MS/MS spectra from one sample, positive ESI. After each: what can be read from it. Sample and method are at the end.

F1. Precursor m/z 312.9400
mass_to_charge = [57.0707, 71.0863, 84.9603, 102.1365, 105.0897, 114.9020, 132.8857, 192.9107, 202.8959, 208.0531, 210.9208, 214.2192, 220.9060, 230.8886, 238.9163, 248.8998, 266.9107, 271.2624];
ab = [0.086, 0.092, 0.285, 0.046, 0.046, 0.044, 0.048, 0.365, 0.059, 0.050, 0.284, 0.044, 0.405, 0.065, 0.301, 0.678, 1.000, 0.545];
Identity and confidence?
Reads as inorganic or metal-containing ion. This scan alone may not settle the call. It comes off at 5300 s.

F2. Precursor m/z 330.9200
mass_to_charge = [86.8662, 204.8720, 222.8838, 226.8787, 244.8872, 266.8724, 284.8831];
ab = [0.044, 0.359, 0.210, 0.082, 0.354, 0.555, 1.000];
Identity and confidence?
Reads as inorganic or metal-containing ion. It comes off at 5300 s.

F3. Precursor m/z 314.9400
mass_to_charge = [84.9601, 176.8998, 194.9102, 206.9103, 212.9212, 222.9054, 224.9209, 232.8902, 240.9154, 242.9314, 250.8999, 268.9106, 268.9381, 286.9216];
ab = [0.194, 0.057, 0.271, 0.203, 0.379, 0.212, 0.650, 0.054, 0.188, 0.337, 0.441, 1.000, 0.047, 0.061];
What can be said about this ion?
Reads as inorganic or metal-containing ion. It comes off at 5301 s.

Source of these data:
Source: Streptomyces coelicolor
Mass spectrometer: Diones UltiMate 3000
Preparation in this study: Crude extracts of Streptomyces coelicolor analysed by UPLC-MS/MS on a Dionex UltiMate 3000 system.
Title: Streptomyces data August 2019
